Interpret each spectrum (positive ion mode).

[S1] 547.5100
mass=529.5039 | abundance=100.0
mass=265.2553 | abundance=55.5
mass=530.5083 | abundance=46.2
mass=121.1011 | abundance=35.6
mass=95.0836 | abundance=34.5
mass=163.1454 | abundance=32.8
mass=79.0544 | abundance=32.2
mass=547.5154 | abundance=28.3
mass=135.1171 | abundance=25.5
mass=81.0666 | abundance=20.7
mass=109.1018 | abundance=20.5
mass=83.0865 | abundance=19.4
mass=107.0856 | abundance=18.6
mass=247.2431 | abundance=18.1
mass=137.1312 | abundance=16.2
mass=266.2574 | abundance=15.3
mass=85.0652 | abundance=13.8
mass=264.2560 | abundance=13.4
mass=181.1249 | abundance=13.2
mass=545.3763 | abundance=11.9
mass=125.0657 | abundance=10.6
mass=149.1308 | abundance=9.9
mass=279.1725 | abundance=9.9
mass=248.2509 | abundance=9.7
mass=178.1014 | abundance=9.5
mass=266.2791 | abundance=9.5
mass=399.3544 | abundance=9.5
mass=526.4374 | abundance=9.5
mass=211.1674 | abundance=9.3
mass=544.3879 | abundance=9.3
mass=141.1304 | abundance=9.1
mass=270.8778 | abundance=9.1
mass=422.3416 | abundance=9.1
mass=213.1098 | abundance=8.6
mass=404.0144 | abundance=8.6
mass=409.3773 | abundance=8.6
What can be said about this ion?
Best ion formula, uncertain: C36H67O3+. RT = 9.8 min

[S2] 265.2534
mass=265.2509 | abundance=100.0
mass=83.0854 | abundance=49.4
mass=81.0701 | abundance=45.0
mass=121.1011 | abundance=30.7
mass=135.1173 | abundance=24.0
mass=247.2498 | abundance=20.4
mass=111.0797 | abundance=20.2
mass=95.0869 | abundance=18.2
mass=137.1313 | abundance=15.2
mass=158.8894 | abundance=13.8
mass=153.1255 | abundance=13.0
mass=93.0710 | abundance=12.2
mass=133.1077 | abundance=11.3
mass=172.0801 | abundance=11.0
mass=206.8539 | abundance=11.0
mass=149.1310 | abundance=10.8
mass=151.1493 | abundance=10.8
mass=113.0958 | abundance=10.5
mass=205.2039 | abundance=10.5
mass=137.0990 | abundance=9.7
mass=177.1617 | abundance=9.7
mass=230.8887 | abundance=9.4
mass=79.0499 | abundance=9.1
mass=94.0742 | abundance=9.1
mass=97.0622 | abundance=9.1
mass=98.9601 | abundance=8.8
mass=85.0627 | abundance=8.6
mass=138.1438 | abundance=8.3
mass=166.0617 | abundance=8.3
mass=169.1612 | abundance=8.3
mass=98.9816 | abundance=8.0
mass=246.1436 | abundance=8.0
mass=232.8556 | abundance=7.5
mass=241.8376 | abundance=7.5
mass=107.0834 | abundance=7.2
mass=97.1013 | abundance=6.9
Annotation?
By mass alone: 135.1173 C10H15+, 121.1011 C9H13+, 97.1013 C7H13+, 83.0854 C6H11+, 81.0701 C6H9+. Formula candidates: C18H33O+, score 0.35. RT = 9.7 min

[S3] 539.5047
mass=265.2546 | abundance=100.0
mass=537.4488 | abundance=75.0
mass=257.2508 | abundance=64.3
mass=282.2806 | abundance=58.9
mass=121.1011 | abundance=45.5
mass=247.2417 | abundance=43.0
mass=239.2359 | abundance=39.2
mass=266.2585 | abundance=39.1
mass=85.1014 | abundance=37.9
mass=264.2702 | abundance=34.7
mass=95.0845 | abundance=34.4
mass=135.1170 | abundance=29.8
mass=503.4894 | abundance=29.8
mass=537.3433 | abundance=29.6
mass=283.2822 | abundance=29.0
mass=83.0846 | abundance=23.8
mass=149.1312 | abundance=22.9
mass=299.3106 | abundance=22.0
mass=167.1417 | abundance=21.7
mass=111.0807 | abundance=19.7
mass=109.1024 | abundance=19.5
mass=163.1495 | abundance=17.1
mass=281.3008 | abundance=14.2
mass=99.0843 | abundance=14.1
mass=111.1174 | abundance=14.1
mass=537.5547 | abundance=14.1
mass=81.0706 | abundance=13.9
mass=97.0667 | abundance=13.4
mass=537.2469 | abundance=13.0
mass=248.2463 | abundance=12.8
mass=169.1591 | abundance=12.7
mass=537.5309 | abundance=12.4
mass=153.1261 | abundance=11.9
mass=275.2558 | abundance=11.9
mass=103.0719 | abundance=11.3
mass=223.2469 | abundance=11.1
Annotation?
Ion formula C34H67O4+; adduct and structure open. A better scan would help confirm this. RT = 9.6 min

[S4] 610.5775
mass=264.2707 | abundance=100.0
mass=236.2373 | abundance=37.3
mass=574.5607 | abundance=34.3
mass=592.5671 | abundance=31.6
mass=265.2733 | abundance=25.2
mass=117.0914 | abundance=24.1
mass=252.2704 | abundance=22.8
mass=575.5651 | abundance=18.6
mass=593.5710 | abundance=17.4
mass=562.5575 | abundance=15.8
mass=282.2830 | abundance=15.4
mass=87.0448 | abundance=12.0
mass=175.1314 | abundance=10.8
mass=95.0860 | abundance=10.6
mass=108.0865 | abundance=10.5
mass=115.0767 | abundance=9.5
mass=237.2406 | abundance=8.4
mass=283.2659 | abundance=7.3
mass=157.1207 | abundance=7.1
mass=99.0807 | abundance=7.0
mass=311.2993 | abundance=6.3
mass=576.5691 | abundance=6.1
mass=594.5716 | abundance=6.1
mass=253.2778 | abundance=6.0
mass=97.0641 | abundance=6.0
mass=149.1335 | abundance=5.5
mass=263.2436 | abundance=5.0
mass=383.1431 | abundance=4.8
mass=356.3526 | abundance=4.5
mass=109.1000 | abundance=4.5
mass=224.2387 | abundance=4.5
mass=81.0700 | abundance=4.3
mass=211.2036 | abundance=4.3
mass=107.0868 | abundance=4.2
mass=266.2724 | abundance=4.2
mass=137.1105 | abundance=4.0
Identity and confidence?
Best ion formula, uncertain: C38H76NO4+. This ion alone may not settle the call. RT = 9.6 min

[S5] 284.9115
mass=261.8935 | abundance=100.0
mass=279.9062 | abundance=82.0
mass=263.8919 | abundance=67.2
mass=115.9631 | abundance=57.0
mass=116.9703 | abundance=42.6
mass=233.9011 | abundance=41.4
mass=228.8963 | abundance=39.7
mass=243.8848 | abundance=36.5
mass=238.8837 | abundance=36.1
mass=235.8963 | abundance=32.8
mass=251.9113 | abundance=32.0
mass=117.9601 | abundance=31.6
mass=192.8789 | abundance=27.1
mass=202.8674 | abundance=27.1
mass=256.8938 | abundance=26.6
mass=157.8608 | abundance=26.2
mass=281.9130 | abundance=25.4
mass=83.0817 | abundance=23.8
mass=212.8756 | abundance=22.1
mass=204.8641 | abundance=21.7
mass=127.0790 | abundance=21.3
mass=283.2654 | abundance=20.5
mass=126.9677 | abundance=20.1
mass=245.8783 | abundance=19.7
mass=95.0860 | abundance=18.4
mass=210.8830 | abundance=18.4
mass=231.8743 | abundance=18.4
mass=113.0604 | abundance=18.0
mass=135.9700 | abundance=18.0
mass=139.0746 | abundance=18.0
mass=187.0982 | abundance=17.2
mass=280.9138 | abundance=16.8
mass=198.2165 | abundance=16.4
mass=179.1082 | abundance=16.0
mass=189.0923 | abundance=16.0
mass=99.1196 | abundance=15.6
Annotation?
Likely inorganic or metal-containing ion. RT = 9.6 min

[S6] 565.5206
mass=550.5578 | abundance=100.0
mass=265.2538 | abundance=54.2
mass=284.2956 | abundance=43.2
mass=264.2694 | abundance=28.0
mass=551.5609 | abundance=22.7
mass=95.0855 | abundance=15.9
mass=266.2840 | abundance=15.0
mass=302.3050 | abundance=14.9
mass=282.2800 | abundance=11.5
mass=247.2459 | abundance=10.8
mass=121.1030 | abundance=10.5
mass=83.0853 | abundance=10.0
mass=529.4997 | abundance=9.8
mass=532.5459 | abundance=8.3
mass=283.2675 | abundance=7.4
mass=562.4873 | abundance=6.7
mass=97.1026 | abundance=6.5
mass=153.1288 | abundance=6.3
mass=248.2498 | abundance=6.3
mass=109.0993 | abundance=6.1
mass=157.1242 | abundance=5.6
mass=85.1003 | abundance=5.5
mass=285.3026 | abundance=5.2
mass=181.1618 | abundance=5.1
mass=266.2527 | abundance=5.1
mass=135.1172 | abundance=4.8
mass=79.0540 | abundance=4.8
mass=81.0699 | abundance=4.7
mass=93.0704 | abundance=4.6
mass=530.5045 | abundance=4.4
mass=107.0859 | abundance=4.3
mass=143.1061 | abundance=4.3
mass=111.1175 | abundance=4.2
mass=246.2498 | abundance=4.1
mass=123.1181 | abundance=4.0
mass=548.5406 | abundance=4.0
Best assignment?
Ion formula C36H69O4+; adduct and structure open. A better scan would help confirm this. Some main peaks are unassigned, so the spectrum may be mixed. RT = 9.7 min

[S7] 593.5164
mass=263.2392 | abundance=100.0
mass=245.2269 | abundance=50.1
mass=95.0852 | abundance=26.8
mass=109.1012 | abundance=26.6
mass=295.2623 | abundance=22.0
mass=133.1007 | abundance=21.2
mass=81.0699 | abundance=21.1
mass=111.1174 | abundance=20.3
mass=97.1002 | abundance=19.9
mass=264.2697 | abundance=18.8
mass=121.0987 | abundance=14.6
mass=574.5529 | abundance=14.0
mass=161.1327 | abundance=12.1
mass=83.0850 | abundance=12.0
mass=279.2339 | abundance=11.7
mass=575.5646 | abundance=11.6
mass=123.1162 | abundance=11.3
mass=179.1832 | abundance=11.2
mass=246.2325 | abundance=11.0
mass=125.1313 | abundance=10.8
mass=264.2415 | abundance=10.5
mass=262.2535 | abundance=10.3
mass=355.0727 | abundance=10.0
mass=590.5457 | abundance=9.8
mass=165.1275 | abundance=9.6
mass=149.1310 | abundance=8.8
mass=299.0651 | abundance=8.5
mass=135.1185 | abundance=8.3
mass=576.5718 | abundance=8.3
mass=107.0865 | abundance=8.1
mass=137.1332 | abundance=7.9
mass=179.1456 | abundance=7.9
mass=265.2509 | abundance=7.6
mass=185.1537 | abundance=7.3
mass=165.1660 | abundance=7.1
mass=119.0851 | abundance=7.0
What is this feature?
Ion C37H69O5+, likely [M+H]+ of C37H68O5; structure open. RT = 9.6 min

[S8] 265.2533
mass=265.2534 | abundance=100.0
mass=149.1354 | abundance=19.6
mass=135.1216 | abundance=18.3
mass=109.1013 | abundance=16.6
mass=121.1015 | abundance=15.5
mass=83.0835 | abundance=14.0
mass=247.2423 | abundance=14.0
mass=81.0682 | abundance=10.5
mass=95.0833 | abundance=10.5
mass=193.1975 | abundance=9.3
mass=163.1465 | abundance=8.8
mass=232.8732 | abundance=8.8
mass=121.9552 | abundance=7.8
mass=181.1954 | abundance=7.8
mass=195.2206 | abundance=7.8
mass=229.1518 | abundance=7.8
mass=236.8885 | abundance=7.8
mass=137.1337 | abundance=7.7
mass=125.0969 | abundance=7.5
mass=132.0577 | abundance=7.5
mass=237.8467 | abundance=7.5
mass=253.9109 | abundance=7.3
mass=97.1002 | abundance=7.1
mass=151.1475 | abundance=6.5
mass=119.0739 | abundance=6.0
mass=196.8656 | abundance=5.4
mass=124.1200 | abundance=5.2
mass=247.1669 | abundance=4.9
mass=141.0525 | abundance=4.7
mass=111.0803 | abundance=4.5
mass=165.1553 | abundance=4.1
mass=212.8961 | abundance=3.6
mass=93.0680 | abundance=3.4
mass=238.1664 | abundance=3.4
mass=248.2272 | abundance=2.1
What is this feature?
Ion formula C18H33O+; adduct and structure open. RT = 9.7 min

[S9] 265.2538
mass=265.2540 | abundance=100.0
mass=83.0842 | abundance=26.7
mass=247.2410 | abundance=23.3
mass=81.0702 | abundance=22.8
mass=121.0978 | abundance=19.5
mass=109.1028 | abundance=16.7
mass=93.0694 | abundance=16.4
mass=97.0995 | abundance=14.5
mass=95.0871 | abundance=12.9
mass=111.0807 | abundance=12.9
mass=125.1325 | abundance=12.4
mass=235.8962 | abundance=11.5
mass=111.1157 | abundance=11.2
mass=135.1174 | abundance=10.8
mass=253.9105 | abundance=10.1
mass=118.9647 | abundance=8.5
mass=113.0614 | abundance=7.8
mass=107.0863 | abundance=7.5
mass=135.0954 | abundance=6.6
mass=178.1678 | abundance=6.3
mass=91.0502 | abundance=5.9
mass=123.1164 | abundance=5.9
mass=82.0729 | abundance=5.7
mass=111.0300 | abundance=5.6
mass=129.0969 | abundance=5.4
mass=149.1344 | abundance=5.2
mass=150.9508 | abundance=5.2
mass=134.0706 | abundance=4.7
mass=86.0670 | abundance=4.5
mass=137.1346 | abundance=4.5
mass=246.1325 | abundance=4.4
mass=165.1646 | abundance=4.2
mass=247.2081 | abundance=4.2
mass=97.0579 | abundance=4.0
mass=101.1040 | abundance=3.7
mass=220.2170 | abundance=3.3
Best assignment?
Ion formula C18H33O+; adduct and structure open. RT = 9.7 min

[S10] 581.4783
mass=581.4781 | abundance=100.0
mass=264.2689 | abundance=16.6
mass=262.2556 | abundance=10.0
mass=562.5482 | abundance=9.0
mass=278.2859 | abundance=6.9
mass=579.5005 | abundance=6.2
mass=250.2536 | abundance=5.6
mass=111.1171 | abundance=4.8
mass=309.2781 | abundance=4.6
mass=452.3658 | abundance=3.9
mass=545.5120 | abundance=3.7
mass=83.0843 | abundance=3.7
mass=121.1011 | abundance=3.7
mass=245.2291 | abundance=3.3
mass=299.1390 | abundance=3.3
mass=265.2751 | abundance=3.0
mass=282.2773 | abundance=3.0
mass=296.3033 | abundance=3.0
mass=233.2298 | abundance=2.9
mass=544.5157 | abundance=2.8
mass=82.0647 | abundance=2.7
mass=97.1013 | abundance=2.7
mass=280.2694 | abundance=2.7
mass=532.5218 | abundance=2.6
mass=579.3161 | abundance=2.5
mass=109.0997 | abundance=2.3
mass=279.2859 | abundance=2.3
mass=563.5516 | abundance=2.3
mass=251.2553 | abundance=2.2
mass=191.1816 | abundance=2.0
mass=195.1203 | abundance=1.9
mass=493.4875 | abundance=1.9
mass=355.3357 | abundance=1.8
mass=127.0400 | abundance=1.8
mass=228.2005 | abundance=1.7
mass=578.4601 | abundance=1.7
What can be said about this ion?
By mass alone: 127.0400 C6H7O3+, 121.1011 C9H13+, 111.1171 C8H15+, 97.1013 C7H13+, 82.0647 C5H8N+. RT = 9.6 min

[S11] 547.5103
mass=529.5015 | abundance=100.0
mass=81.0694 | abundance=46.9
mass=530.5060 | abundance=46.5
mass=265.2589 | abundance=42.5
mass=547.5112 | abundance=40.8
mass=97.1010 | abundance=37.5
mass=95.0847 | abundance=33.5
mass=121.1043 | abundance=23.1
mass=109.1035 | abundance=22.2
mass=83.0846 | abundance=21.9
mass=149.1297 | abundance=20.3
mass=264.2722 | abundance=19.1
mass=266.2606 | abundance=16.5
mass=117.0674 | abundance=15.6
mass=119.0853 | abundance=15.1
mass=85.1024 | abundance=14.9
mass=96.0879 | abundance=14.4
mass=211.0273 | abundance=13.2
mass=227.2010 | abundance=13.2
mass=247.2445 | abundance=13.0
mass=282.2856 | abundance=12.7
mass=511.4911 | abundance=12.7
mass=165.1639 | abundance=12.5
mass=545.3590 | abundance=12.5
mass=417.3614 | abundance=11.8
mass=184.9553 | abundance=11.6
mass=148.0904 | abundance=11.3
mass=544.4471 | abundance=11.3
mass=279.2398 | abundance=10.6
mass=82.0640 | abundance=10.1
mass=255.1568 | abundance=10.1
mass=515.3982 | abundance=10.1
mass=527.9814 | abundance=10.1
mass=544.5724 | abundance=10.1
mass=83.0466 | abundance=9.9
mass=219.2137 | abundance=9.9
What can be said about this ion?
Best ion formula, uncertain: C36H67O3+. RT = 9.8 min

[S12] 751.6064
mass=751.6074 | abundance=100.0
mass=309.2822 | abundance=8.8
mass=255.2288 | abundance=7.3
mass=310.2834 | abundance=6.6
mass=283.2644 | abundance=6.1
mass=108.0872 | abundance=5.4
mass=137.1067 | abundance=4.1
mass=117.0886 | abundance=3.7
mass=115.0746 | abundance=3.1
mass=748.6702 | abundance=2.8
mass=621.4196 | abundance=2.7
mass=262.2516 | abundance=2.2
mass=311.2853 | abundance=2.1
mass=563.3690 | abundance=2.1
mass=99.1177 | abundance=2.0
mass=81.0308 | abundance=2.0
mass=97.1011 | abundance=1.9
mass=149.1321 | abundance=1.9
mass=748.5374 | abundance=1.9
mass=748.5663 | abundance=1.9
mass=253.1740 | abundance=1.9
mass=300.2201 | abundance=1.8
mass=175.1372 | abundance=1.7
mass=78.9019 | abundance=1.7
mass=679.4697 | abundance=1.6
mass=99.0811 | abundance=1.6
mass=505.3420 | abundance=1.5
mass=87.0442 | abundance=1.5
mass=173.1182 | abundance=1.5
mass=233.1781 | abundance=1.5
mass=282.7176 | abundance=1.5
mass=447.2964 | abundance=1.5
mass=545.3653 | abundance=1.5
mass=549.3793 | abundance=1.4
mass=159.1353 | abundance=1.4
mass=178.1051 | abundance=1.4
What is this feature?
By mass alone: 173.1182 C9H17O3+, 149.1321 C11H17+, 99.1177 C7H15+, 99.0811 C6H11O+, 97.1011 C7H13+, 87.0442 C4H7O2+. RT = 9.6 min

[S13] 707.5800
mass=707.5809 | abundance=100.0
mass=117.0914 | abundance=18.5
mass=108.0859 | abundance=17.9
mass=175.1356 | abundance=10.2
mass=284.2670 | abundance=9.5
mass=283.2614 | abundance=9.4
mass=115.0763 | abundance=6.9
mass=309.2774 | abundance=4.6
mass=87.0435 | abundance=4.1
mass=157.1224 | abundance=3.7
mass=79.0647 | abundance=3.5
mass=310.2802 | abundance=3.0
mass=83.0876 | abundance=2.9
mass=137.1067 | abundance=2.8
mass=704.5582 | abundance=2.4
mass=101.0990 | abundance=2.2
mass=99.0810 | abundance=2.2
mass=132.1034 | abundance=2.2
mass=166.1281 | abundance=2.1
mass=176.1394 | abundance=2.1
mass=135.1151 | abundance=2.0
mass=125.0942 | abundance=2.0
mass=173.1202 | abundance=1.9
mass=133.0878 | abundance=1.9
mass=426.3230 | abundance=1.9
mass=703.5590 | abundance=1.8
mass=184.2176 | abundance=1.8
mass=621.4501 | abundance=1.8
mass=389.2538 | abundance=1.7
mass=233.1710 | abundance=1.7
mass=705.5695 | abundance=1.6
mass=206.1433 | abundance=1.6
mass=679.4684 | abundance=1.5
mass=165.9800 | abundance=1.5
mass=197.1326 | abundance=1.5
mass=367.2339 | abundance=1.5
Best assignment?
By mass alone: 117.0914 C6H13O2+, 115.0763 C6H11O2+, 99.0810 C6H11O+, 87.0435 C4H7O2+. RT = 9.8 min

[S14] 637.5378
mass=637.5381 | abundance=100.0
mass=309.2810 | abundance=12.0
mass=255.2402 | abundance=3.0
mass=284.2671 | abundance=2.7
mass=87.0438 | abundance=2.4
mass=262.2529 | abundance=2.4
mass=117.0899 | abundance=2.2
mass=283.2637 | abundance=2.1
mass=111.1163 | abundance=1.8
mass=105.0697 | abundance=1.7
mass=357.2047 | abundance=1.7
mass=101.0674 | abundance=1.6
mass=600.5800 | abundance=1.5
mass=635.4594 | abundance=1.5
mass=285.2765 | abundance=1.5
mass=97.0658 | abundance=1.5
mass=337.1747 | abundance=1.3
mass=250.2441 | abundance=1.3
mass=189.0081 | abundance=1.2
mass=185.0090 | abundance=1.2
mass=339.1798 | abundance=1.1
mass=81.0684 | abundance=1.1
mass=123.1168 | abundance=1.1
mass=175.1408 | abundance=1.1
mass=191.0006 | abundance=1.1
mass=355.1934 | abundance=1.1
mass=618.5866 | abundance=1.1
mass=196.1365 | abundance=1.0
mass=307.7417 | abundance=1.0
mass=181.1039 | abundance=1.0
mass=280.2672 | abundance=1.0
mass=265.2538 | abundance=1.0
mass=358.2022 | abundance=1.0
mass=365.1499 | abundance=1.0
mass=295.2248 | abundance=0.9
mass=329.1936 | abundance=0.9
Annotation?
By mass alone: 123.1168 C9H15+, 111.1163 C8H15+, 105.0697 C8H9+, 87.0438 C4H7O2+. RT = 9.8 min

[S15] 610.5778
mass=264.2683 | abundance=100.0 | ann=C18H34N+
mass=236.2374 | abundance=36.7 | ann=C16H30N+
mass=592.5643 | abundance=25.1
mass=574.5549 | abundance=22.5 | ann=C38H72NO2+ (loss of 2 H2O)
mass=252.2682 | abundance=17.3 | ann=C17H34N+
mass=282.2797 | abundance=14.5 | ann=C18H36NO+
mass=265.2727 | abundance=13.8
mass=108.0861 | abundance=12.5
mass=575.5644 | abundance=12.0
mass=562.5654 | abundance=10.9
mass=117.0897 | abundance=10.3
mass=311.2969 | abundance=9.4
mass=593.5725 | abundance=9.1
mass=564.5646 | abundance=6.8
mass=237.2419 | abundance=6.7
mass=83.0852 | abundance=6.6 | ann=C6H11+
mass=87.0435 | abundance=6.5 | ann=C4H7O2+
mass=166.1276 | abundance=6.4
mass=224.2391 | abundance=6.3
mass=254.2493 | abundance=6.1 | ann=C16H32NO+
mass=175.1345 | abundance=5.9
mass=99.0810 | abundance=5.9 | ann=C6H11O+
mass=247.2445 | abundance=5.6
mass=283.2682 | abundance=5.4
mass=97.0990 | abundance=5.2
mass=82.0649 | abundance=5.2 | ann=C5H8N+
mass=109.0995 | abundance=5.1
mass=328.3253 | abundance=5.1
mass=115.0745 | abundance=4.8
mass=594.5754 | abundance=4.8
mass=79.0536 | abundance=4.6 | ann=C6H7+
mass=122.1031 | abundance=4.3
mass=253.2746 | abundance=4.2
mass=85.0991 | abundance=4.0
mass=93.0687 | abundance=3.9
mass=95.0849 | abundance=3.6
What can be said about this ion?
Ion C38H76NO4+, likely [M+H]+ of C38H75NO4; structure open. RT = 9.6 min

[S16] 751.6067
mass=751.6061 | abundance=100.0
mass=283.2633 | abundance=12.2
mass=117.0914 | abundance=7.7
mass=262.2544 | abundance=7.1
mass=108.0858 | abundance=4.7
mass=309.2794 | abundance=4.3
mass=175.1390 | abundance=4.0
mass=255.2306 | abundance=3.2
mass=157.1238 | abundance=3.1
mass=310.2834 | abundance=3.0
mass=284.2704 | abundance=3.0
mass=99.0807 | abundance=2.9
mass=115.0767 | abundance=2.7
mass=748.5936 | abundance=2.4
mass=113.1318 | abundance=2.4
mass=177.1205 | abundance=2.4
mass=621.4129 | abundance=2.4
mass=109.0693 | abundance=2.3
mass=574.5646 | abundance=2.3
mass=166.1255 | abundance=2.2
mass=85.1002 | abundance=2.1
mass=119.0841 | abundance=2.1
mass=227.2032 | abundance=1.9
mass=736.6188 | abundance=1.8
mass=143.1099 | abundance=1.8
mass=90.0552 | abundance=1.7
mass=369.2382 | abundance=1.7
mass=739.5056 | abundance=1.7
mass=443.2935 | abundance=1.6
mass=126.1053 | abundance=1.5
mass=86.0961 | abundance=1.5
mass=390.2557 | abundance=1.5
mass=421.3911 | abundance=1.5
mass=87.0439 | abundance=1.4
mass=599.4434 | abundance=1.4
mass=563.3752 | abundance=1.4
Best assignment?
By mass alone: 117.0914 C6H13O2+, 99.0807 C6H11O+, 90.0552 C3H8NO2+, 87.0439 C4H7O2+, 86.0961 C5H12N+. RT = 9.6 min

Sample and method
Source: Homo sapiens
Acquired on: maXis
Recent antibiotic use: <1 month
Clinical group: rotavirus vaccine non-responder
Material: stool
Extract: ethanol extraction
Study: CMI - UVA Fecal Metabolomics 10.11.2018
MassIVE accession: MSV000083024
